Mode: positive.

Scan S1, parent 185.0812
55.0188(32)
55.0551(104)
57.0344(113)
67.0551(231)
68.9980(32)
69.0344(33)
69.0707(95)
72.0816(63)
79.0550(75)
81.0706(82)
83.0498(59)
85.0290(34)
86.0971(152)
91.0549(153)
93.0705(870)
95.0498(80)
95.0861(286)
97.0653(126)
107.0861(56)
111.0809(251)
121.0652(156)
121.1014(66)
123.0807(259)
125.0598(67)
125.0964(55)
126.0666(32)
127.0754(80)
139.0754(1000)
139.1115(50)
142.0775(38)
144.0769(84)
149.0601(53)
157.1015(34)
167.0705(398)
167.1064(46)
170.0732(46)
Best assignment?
Mass differences fit H2O to 167.0705, CH2O2 to 139.0754, CH2O2 + H2O to 121.0652, C2H2O3 to 111.0809. By mass alone: 144.0769 C5H10N3O2+, 127.0754 C7H11O2+, 125.0964 C8H13O+, 125.0598 C7H9O2+, 123.0807 C8H11O+, 121.0652 C8H9O+, 111.0809 C7H11O+, 107.0861 C8H11+, 97.0653 C6H9O+, 95.0861 C7H11+, 95.0498 C6H7O+, 93.0705 C7H9+, 91.0549 C7H7+, 83.0498 C5H7O+, 81.0706 C6H9+, 79.0550 C6H7+. Possible markers: 91.0549 (benzyl or tropylium). Collision energy 27.5.

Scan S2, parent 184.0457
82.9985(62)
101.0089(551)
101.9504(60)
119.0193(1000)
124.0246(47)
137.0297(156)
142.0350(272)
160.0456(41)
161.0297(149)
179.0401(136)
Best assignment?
Reads as magnesium adduct ion (MgC6H10NO4+). Collision energy 27.5.

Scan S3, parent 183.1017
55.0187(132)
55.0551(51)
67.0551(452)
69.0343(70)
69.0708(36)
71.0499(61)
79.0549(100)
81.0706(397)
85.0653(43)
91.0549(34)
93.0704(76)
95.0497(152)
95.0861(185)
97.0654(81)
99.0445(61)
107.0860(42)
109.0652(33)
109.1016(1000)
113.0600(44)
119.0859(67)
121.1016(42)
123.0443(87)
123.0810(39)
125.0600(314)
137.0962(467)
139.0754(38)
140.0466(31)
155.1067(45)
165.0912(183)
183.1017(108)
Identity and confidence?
C10H15O3+; most likely C10H14O3 as [M+H]+. No structure assigned. Collision energy 27.5.
Assigned peaks: 55.0187: C3H3O+; 55.0551: C4H7+; 67.0551: C5H7+; 69.0343: C4H5O+; 71.0499: C4H7O+; 79.0549: C6H7+; 81.0706: C6H9+; 85.0653: C5H9O+; 93.0704: C7H9+; 95.0497: C6H7O+; 95.0861: C7H11+; 97.0654: C6H9O+; 99.0445: C5H7O2+; 107.0860: C8H11+; 109.1016: C8H13+; 113.0600: C6H9O2+; 119.0859: C9H11+; 121.1016: C9H13+; 123.0443: C7H7O2+; 125.0600: C7H9O2+; 137.0962: C9H13O+; 155.1067: C9H15O2+; 165.0912: C10H13O2+; 183.1017: C10H15O3+ precursor

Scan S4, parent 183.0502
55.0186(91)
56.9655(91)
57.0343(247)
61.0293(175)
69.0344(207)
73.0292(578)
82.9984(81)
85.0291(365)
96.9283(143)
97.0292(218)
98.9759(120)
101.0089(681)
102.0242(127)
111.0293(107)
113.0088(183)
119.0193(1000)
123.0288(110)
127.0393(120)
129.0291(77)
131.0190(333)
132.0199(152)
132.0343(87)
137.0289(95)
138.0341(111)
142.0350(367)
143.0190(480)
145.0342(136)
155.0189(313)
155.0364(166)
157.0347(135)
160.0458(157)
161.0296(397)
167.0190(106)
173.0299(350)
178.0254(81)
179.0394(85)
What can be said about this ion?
Mass differences fit C2H4 to 155.0189, C2H4O2 to 123.0288. By mass alone: 97.0292 C5H5O2+. Collision energy 27.5.

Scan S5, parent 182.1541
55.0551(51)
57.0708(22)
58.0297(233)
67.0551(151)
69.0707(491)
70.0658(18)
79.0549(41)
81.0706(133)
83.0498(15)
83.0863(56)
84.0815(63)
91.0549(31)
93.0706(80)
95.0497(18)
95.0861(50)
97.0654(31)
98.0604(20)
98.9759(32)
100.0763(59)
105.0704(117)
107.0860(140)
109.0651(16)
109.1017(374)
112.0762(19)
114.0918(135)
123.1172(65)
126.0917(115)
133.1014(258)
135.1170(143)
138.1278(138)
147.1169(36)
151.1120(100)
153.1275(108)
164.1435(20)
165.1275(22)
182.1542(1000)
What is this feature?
C11H20NO+; most likely C11H19NO as [M+H]+. No structure assigned. Collision energy 27.5.
Assigned peaks: 55.0551: C4H7+; 57.0708: C4H9+; 58.0297: C2H4NO+; 67.0551: C5H7+; 69.0707: C5H9+; 79.0549: C6H7+; 81.0706: C6H9+; 83.0863: C6H11+; 84.0815: C5H10N+; 91.0549: C7H7+; 93.0706: C7H9+; 95.0861: C7H11+; 97.0654: C6H9O+; 98.0604: C5H8NO+; 100.0763: C5H10NO+; 105.0704: C8H9+; 107.0860: C8H11+; 109.1017: C8H13+; 114.0918: C6H12NO+; 123.1172: C9H15+; 126.0917: C7H12NO+; 133.1014: C10H13+; 135.1170: C10H15+; 138.1278: C9H16N+; 147.1169: C11H15+; 151.1120: C10H15O+; 153.1275: C10H17O+; 164.1435: C11H18N+; 165.1275: C11H17O+; 182.1542: C11H20NO+ precursor

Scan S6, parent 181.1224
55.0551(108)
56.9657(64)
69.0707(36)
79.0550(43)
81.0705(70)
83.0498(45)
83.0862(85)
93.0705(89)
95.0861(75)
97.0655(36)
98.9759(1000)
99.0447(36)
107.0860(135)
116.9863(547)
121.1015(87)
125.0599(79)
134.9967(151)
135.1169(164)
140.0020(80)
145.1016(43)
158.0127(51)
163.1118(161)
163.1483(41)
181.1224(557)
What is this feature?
C11H17O2+; most likely C11H16O2 as [M+H]+. No structure assigned. Some main peaks are unassigned, so the spectrum may be mixed. Collision energy 27.5.

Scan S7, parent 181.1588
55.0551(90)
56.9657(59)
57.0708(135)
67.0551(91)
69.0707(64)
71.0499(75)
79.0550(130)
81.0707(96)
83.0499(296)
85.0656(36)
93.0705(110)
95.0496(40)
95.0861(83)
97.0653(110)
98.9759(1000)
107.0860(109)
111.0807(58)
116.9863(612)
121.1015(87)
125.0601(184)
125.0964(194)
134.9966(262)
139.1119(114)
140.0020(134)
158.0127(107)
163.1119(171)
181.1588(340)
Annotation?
Ion formula C12H21O+; adduct and structure open. Some main peaks are unassigned, so the spectrum may be mixed. Collision energy 27.5.

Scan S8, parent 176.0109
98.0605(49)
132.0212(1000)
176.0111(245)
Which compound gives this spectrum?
Mass differences fit CO2 to 132.0212. Candidate ion formulas, none certain: C5H7NO4P+ (score 0.27, explains 69%). Collision energy 27.5.

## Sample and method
Source given for the study: Solanum nigrum
MS platform: Q Exactive
Dataset: Reference metabolome of Solanum nigrum, several tissues, redundant spectra removed
